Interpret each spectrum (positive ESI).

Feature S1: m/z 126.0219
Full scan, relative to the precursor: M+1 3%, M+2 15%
53.0387 / 0.026
56.0496 / 0.014
70.0652 / 0.011
80.0496 / 0.016
81.0335 / 0.236
82.0369 / 0.018
84.0444 / 0.024
84.0555 / 0.012
85.0284 / 0.011
107.0011 / 0.012
108.0114 / 0.381 <C2H6NO2S+ (H2O lost)>
108.0443 / 0.035
108.9955 / 0.024 <C2H5O3S+ (NH3 lost)>
126.0219 / 1.000 <C2H8NO3S+ (precursor)>
Assignment: [M+H]+ of C2H7NO3S, probably Taurine, NCCS(=O)(=O)O. Class: Organic sulfonic acids and derivatives. Elutes at 1.8 min. Collision energy 25.
Chance of each structure for C2H7NO3S [M+H]+: Taurine, NCCS(=O)(=O)O, p=0.90; not listed, p=0.10

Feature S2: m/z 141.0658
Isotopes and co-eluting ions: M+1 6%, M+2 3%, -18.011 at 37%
81.0448 / 0.457 <C4H5N2+ (C2H4O2 lost)>
95.0604 / 0.272 <C5H7N2+ (CH2O2 lost)>
95.0855 / 0.022
99.0553 / 0.027
100.0243 / 0.113
118.0348 / 0.030
123.0552 / 1.000 <C6H7N2O+ (H2O lost)>
141.0657 / 0.240 <C6H9N2O2+ (precursor)>
Assignment: Tentatively imidazole propionate, O=C(O)CCc1c[nH]cn1 (C6H8N2O2, [M+H]+). Class: Azoles. Elutes at 1.8 min. Collision energy 25.
Chance of each structure for C6H8N2O2 [M+H]+: imidazole propionate, O=C(O)CCc1c[nH]cn1, p=0.53; 2-(1,2-dihydropyrazin-2-yl)acetic acid, O=C(O)CC1C=NC=CN1, p=0.05; not listed, p=0.42

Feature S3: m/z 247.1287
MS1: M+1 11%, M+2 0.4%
84.0809 / 1.000 <C5H10N+>
90.0551 / 0.200 <C3H8NO2+>
97.0285 / 0.053 <C5H5O2+>
101.0234 / 0.187 <C4H5O3+>
114.0662 / 0.719
115.0390 / 0.097 <C5H7O3+>
115.0695 / 0.079
129.1023 / 0.592 <C6H13N2O+>
130.0863 / 0.479 <C6H12NO2+>
147.1128 / 0.284 <C6H15N2O2+>
157.0608 / 0.144 <C6H9N2O3+ (C4H10O2 lost)>
211.1077 / 0.338 <C10H15N2O3+ (2 H2O lost)>
229.1181 / 0.055 <C10H17N2O4+ (H2O lost)>
247.1287 / 0.956 <C10H19N2O5+ (precursor)>
Assignment: Tentatively 6-amino-2-(3-carboxypropanoylamino)hexanoic acid, NCCCCC(NC(=O)CCC(=O)O)C(=O)O (C10H18N2O5, [M+H]+). Class: Carboxylic acids and derivatives. Elutes at 1.9 min. Collision energy 25.
Chance of each structure for C10H18N2O5 [M+H]+: 6-amino-2-(3-carboxypropanoylamino)hexanoic acid, NCCCCC(NC(=O)CCC(=O)O)C(=O)O, p=0.66; not listed, p=0.34

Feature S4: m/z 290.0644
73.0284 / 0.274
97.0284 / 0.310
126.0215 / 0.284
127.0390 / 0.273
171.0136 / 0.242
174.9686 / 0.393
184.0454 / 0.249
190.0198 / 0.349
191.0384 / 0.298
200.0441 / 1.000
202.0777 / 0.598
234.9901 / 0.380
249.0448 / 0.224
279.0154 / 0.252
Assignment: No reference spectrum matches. No confident formula. By mass alone: 127.0390 C6H7O3+, 97.0284 C5H5O2+, 73.0284 C3H5O2+. Elutes at 1.9 min. Collision energy 25.

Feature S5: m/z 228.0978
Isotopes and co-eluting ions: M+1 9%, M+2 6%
95.0856 / 0.058 <C7H11+>
110.0712 / 1.000 <C5H8N3+>
111.0551 / 0.060 <C5H7N2O+>
112.0504 / 0.093 <C4H6N3O+>
126.0550 / 0.063 <C6H8NO2+>
134.1725 / 0.054
151.0394 / 0.067 <C8H7O3+ (CH7N3O lost)>
156.0767 / 0.477 <C6H10N3O2+ (C3H4O2 lost)>
174.9696 / 0.071
182.0927 / 0.354 <C8H12N3O2+ (CH2O2 lost)>
187.0580 / 0.057
202.0777 / 0.149
210.0878 / 0.060 <C9H12N3O3+ (H2O lost)>
228.0989 / 0.464 <C9H14N3O4+ (precursor)>
Assignment: [M+H]+ of C9H13N3O4; probably 2-(1-carboxyethylamino)-3-(1H-imidazol-5-yl)propanoic acid, CC(NC(Cc1cnc[nH]1)C(=O)O)C(=O)O or a near isomer. Class: Carboxylic acids and derivatives. Elutes at 1.9 min. Collision energy 25.

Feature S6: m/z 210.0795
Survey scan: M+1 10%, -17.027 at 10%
54.9542 / 0.085
56.0496 / 0.118 <C3H6N+>
57.9328 / 0.093
88.0216 / 0.658 <C3H6NS+>
129.0580 / 0.087
134.0270 / 1.000 <C4H8NO2S+ (C3H8O2 lost)>
150.9270 / 0.074
150.9375 / 0.093
150.9498 / 0.096
150.9615 / 0.089
164.1075 / 0.090
182.1178 / 0.105
202.0777 / 0.237
210.0795 / 0.475 <C7H16NO4S+ (precursor)>
Assignment: Best ion formula, uncertain: C7H16NO4S+. This scan alone may not settle the call. Elutes at 2.0 min. Collision energy 25.
Chance of each structure for C7H15NO4S [M+H]+: 2-amino-4-(2,3-dihydroxypropylsulfanyl)butanoic acid, NC(CCSCC(O)CO)C(=O)O, p=0.24; not listed, p=0.76

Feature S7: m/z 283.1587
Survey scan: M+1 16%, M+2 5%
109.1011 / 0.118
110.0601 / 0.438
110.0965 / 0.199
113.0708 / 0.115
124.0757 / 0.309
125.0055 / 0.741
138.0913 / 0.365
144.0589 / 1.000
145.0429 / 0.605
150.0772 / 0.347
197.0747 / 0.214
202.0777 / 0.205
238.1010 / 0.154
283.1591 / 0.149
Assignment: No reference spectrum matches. Tentative formulas, best first: C13H23N4OS+ (86% of fragment height). If right, neutral C13H22N4OS, [M+H]+. Assuming C13H23N4OS+: main product ions: 238.1010 C11H16N3OS+, 197.0747 C9H13N2OS+, 145.0429 C5H9N2OS+, 144.0589 C5H10N3S+, 138.0913 C8H12NO+, 125.0055 C6H5OS+, 124.0757 C7H10NO+, 113.0708 C5H9N2O+, 110.0965 C7H12N+, 110.0601 C6H8NO+, 109.1011 C8H13+. Precursor loses C2H7N to 238.1010. Elutes at 2.1 min. Collision energy 25.

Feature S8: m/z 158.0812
55.0544 / 0.160 <C4H7+>
70.0652 / 0.436 <C4H8N+ (C3H4O3 lost)>
72.0808 / 0.581 <C4H10N+ (C3H2O3 lost)>
84.0808 / 0.347 <C5H10N+ (C2H2O3 lost)>
86.0963 / 0.171 <C5H12N+ (C2O3 lost)>
94.0413 / 0.582 <C6H6O+•>
95.0491 / 0.172 <C6H7O+ (CH5NO2 lost)>
102.0912 / 0.168 <C5H12NO+ (C2O2 lost)>
111.0552 / 0.146
112.0756 / 1.000 <C6H10NO+ (CH2O2 lost)>
116.0706 / 0.301 <C5H10NO2+ (C2H2O lost)>
118.0861 / 0.215
125.0056 / 0.175
158.0812 / 0.703 <C7H12NO3+ (precursor)>
Assignment: Likely formula C7H11NO3 ([M+H]+, ion C7H12NO3+). The spectrum may be mixed. Elutes at 2.1 min. Collision energy 25.

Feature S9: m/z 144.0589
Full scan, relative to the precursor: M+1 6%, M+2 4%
61.0106 / 0.044 <C2H5S+ (C3H5N3 lost)>
70.0651 / 0.108 <C4H8N+ (CH2N2S lost)>
76.0216 / 0.118 <C2H6NS+ (C3H4N2 lost)>
84.0556 / 0.052 <C3H6N3+ (C2H4S lost)>
84.9596 / 0.065
84.9855 / 0.039 <C2HN2S+ (C3H9N lost)>
86.0058 / 0.111 <C3H4NS+ (C2H6N2 lost)>
94.0413 / 0.224
98.0600 / 0.211
100.0755 / 0.065
101.0709 / 0.047
113.0167 / 0.396 <C4H5N2S+ (CH5N lost)>
121.0539 / 0.053
144.0588 / 1.000 <C5H10N3S+ (precursor)>
Assignment: Best ion formula, uncertain: C5H10N3S+. Elutes at 2.1 min. Collision energy 25.

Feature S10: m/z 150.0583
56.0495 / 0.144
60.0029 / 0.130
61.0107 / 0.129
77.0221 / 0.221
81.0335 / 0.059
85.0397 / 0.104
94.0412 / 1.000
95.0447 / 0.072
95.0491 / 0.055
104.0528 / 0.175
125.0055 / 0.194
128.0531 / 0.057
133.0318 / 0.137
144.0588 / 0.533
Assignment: Best ion formula, uncertain: C5H12NO2S+. Much of the strong signal is not assigned to this ion. The spectrum may be mixed. Elutes at 2.1 min. Collision energy 25.

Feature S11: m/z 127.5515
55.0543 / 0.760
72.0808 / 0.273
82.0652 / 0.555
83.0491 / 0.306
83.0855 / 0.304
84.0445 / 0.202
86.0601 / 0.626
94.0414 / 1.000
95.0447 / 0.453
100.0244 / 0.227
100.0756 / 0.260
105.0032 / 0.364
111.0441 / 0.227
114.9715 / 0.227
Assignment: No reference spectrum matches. No confident formula. Elutes at 2.2 min. Collision energy 25.

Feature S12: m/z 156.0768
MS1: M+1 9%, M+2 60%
72.9372 / 0.136
74.9378 / 0.021
83.0604 / 0.076 <C4H7N2+ (C2H3NO2 lost)>
90.9477 / 0.136
93.0448 / 0.060 <C5H5N2+ (CH5NO2 lost)>
95.0604 / 0.076 <C5H7N2+ (CH3NO2 lost)>
100.0243 / 0.055
108.9584 / 0.022
109.1011 / 0.037
110.0713 / 1.000 <C5H8N3+ (CH2O2 lost)>
113.9636 / 0.259
115.9642 / 0.044
131.9742 / 0.056
156.0767 / 0.203 <C6H10N3O2+ (precursor)>
Assignment: [M+H]+ of C6H9N3O2; probably histidine, NC(Cc1c[nH]cn1)C(=O)O or a near isomer. Class: Carboxylic acids and derivatives. Elutes at 2.2 min. Collision energy 25.
Chance of each structure for C6H9N3O2 [M+H]+: histidine, NC(Cc1c[nH]cn1)C(=O)O, p=0.45; not listed, p=0.55

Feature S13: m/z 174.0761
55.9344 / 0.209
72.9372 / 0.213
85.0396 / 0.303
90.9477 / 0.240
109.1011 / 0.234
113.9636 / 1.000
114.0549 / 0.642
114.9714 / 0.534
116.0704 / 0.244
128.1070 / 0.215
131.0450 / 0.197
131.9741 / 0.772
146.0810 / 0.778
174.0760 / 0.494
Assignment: Best ion formula, uncertain: C7H12NO4+. Much of the strong signal is not assigned to this ion. The spectrum may be mixed. Elutes at 2.3 min. Collision energy 25.

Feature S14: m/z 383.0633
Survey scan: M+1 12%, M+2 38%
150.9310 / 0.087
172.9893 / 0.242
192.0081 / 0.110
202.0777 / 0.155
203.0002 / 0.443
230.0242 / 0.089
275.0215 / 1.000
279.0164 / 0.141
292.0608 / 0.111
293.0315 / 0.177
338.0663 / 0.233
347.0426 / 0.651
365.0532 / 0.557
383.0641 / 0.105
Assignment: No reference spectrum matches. Tentative formulas, best first: C15H16N2O8P+ (90% of fragment height); C16H16ClN2O7+ (82% of fragment height). If right, neutral C15H15N2O8P, [M+H]+. Assuming C15H16N2O8P+: fragments: 365.0532 C15H14N2O7P+, 347.0426 C15H12N2O6P+, 293.0315 C12H10N2O5P+, 279.0164 C11H8N2O5P+, 275.0215 C12H8N2O4P+. Precursor loses H2O to 365.0532, 2 H2O to 347.0426, C6H12O6 to 203.0002. Elutes at 2.4 min. Collision energy 25.

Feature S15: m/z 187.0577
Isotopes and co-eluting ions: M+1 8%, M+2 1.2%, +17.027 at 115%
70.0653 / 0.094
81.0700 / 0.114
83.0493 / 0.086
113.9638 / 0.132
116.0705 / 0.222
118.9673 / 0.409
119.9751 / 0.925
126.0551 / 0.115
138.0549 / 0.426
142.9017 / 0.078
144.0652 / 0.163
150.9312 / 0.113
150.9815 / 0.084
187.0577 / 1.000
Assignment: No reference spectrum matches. No confident formula. Elutes at 2.4 min. Collision energy 25.

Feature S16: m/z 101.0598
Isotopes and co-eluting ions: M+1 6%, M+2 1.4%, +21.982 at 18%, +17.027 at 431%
55.0542 / 1.000 <C4H7+ (CH2O2 lost)>
56.0495 / 0.106
57.0335 / 0.310 <C3H5O+ (C2H4O lost)>
59.0492 / 0.159 <C3H7O+ (C2H2O lost)>
59.0605 / 0.085
60.0445 / 0.158
71.0154 / 0.041
72.0808 / 0.108
83.0491 / 0.333 <C5H7O+ (H2O lost)>
83.0855 / 0.121
84.0107 / 0.040
84.0447 / 0.043
98.0072 / 0.086
101.0596 / 0.364 <C5H9O2+ (precursor)>
Assignment: Likely formula C5H8O2 ([M+H]+, ion C5H9O2+). Elutes at 2.5 min. Collision energy 25.
Chance of each structure: 3-Hydroxy-2-methyl-[S-(R,R)]-butanoic acid, CC(O)C(C)C(=O)O as [M+H-H2O]+, p=0.07; 5-valerolactone, O=C1CCCCO1 as [M+H]+, p=0.05; CCC(=O)C(C)=O as [M+H]+, p=0.04; Coffee furanone, CC1OCCC1=O as [M+H]+, p=0.03; not listed, p=0.81

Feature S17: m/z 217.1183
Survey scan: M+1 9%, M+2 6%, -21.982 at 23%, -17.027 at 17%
60.0052 / 0.061
68.9119 / 0.060
70.0651 / 0.169 <C4H8N+>
74.0600 / 0.324 <C3H8NO+>
116.0705 / 1.000 <C5H10NO2+>
147.9358 / 0.062
155.0701 / 0.094 <C8H11O3+ (CH6N2O lost)>
173.0807 / 0.109 <C8H13O4+ (CH4N2 lost)>
188.0914 / 0.058 <C8H14NO4+ (CH3N lost)>
198.1117 / 0.093
199.1077 / 0.083 <C9H15N2O3+ (H2O lost)>
202.0777 / 0.192
217.1186 / 0.213 <C9H17N2O4+ (precursor)>
Assignment: [M+H]+ of C9H16N2O4; a weak lead is H-thr-pro-oh, CC(O)C(N)C(=O)N1CCCC1C(=O)O or something close to it. Class: Carboxylic acids and derivatives. Elutes at 2.9 min. Collision energy 25.
Chance of each structure for C9H16N2O4 [M+H]+: H-thr-pro-oh, CC(O)C(N)C(=O)N1CCCC1C(=O)O, p=0.56; not listed, p=0.44

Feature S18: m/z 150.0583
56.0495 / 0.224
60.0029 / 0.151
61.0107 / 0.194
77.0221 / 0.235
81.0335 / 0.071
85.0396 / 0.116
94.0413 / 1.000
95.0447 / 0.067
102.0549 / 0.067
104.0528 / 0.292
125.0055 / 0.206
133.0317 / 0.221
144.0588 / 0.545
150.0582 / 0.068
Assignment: Best ion formula, uncertain: C5H12NO2S+. Much of the strong signal is not assigned to this ion. The spectrum may be mixed. Elutes at 3.0 min. Collision energy 25.

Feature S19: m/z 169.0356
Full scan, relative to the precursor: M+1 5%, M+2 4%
55.0292 / 0.018 <C2H3N2+>
70.0401 / 0.044
81.0699 / 0.032
98.0349 / 0.056 <C3H4N3O+ (C2HNO2 lost)>
107.0855 / 0.018
109.0648 / 0.053
114.9717 / 0.017
123.0803 / 0.034
126.0298 / 0.154 <C4H4N3O2+ (HNCO lost)>
128.0193 / 0.018
141.0406 / 0.286 <C4H5N4O2+ (CO lost)>
144.0403 / 0.015
152.0089 / 0.081
169.0355 / 1.000 <C5H5N4O3+ (precursor)>
Assignment: [M+H]+ of C5H4N4O3, probably Uric acid, O=c1[nH]c(=O)c2[nH]c(O)nc2[nH]1. Class: Imidazopyrimidines. Elutes at 3.1 min. Collision energy 25.
Chance of each structure for C5H4N4O3 [M+H]+: Uric acid, O=c1[nH]c(=O)c2[nH]c(O)nc2[nH]1, p=0.85; 2,4-dihydro-1H-pyrazolo[4,3-d]pyrimidine-3,5,7-trione, O=c1[nH]c(=O)c2[nH][nH]c(=O)c2[nH]1, p=0.04; not listed, p=0.11

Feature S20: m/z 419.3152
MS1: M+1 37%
71.0855 / 0.594 <C5H11+>
73.0225 / 0.062
79.9412 / 0.061
85.1011 / 0.548 <C6H13+>
87.0590 / 0.070
127.1483 / 0.061 <C9H19+>
149.0232 / 1.000 <C8H5O3+>
150.9049 / 0.061
150.9169 / 0.069
150.9292 / 0.070
150.9359 / 0.106
202.0777 / 0.199
275.1643 / 0.061 <C17H23O3+>
307.3389 / 0.064
Assignment: [M+H]+ of C26H42O4; probably Diisononyl phthalate, CC(C)CCCCCCOC(=O)c1ccccc1C(=O)OCCCCCCC(C)C or a near isomer. Class: Benzene and substituted derivatives. Elutes at 3.1 min. Collision energy 25.
Chance of each structure for C26H42O4 [M+H]+: Diisononyl phthalate, CC(C)CCCCCCOC(=O)c1ccccc1C(=O)OCCCCCCC(C)C, p=0.20; Bis(3,5,5-trimethylhexyl) phthalate, CC(CCOC(=O)c1ccccc1C(=O)OCCC(C)CC(C)(C)C)CC(C)(C)C, p=0.09; bis(2,4-dimethylheptyl) benzene-1,2-dicarboxylate, CCCC(C)CC(C)COC(=O)c1ccccc1C(=O)OCC(C)CC(C)CCC, p=0.05; Dinonyl phthalate, CCCCCCCCCOC(=O)c1ccccc1C(=O)OCCCCCCCCC, p=0.04; not listed, p=0.62

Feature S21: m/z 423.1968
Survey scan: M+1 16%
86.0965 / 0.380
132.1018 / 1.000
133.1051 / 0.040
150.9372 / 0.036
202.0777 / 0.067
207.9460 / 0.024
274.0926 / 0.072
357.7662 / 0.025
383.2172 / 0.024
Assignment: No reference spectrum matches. Tentative formulas, best first: C17H31N2O10+ (71% of fragment height). If right, neutral C17H30N2O10, [M+H]+. Assuming C17H31N2O10+: peaks explained: 274.0926 C11H16NO7+, 132.1018 C6H14NO2+, 86.0965 C5H12N+. Elutes at 3.3 min. Collision energy 25.

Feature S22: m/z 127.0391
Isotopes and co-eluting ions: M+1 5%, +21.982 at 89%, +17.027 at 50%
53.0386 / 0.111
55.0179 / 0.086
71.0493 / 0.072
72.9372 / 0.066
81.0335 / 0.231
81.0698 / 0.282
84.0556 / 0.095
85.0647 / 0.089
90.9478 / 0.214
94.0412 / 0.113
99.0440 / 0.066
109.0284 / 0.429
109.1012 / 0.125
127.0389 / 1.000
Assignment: The ion is C6H7O3+. This scan alone may not settle the call. Elutes at 3.5 min. Collision energy 25.

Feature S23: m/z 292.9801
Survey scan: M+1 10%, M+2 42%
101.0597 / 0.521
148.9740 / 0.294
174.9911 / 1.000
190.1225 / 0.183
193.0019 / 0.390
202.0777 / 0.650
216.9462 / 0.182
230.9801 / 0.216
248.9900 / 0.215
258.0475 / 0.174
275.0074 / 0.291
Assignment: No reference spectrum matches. No confident formula. Precursor loses CO2 to 248.9900. Elutes at 4.0 min. Collision energy 25.

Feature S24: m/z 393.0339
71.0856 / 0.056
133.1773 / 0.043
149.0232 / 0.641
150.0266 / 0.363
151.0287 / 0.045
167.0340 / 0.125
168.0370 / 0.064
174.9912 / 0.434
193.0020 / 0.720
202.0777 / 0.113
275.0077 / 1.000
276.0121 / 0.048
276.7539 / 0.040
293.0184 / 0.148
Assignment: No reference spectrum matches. Tentative formulas, best first: C11H13N4O10S+ (86% of fragment height). By mass alone: 71.0856 C5H11+. The spectrum may be mixed. Elutes at 4.0 min. Collision energy 25.

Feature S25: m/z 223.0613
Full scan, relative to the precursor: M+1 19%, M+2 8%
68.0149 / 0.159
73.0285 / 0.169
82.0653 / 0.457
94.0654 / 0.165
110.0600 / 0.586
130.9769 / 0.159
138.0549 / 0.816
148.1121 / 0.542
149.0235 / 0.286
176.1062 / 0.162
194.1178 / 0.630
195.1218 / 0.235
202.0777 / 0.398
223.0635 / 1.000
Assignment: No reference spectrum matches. No confident formula. By mass alone: 110.0600 C6H8NO+, 82.0653 C5H8N+, 73.0285 C3H5O2+. Elutes at 4.4 min. Collision energy 25.

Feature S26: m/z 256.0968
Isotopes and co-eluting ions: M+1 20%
57.0018 / 0.067
95.0855 / 0.071
100.9822 / 0.056
126.0143 / 0.054
150.9287 / 0.054
150.9397 / 0.054
165.0699 / 0.194 <C13H9+ (C2H5NO3 lost)>
181.1508 / 0.066
182.0963 / 1.000 <C13H12N+ (C2H2O3 lost)>
186.8424 / 0.050
202.0777 / 0.179
210.0913 / 0.407 <C14H12NO+ (CH2O2 lost)>
228.1020 / 0.795 <C14H14NO2+ (CO lost)>
229.1053 / 0.097
Assignment: Likely formula C15H13NO3 ([M+H]+, ion C15H14NO3+). Elutes at 5.9 min. Collision energy 25.
Chance of each structure for C15H13NO3 [M+H]+: O=Cc1ccc2n1C(Cc1ccccc1)C(=O)OC2, p=0.18; not listed, p=0.82

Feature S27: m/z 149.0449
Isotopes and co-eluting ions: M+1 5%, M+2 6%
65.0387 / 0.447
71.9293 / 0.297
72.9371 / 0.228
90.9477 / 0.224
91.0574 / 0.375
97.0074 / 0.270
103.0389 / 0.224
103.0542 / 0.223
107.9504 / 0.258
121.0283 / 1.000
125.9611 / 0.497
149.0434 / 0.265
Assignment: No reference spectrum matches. No confident formula. Precursor loses CH2O2 to 103.0389. By mass alone: 103.0389 C4H7O3+. Elutes at 6.3 min. Collision energy 25.

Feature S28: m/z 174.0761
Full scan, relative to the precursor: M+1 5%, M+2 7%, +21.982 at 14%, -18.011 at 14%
63.9917 / 0.079
67.0543 / 0.260 <C5H7+>
81.0698 / 0.100 <C6H9+ (CH3NO4 lost)>
86.0965 / 0.164 <C5H12N+ (C2O4 lost)>
100.0757 / 0.125 <C5H10NO+ (C2H2O3 lost)>
109.1012 / 0.254
128.1070 / 0.186
146.0810 / 1.000 <C6H12NO3+ (CO lost)>
149.9402 / 0.092
165.7938 / 0.082
167.0026 / 0.083
174.0759 / 0.685 <C7H12NO4+ (precursor)>
Assignment: Best ion formula, uncertain: C7H12NO4+. Elutes at 6.3 min. Collision energy 25.

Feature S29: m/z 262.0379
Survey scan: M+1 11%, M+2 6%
112.1284 / 0.049
119.0489 / 0.131 <C8H7O+>
136.0755 / 1.000 <C8H10NO+ tyrosine immonium>
136.8946 / 0.052
137.0791 / 0.097
150.0228 / 0.053 <C4H8NO3S+>
201.1387 / 0.074
202.0777 / 0.168
216.0325 / 0.961 <C8H10NO4S+ (CH2O2 lost)>
217.0356 / 0.054
218.8434 / 0.055
262.0385 / 0.190 <C9H12NO6S+ (precursor)>
Assignment: [M+H]+ of C9H11NO6S, probably tyrosine O-sulfate, NC(Cc1ccc(OS(=O)(=O)O)cc1)C(=O)O. Class: Carboxylic acids and derivatives. Elutes at 6.5 min. Collision energy 25.
Chance of each structure for C9H11NO6S [M+H]+: tyrosine O-sulfate, NC(Cc1ccc(OS(=O)(=O)O)cc1)C(=O)O, p=0.74; not listed, p=0.26

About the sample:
Organism: Homo sapiens
Acquired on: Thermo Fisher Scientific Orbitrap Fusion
Sample metadata: material: infant stool; extract: methanol; clinical group: maternal vitamin D sufficient (25-D >45 ng/mL); vitamin d status: High; chromatography: Reversed phase; Phenomenex Luna C18 (100 mm x 1 mm, 3-micron, 100 angstrom Pore); sample source: Infant Stool MS Ionization
Data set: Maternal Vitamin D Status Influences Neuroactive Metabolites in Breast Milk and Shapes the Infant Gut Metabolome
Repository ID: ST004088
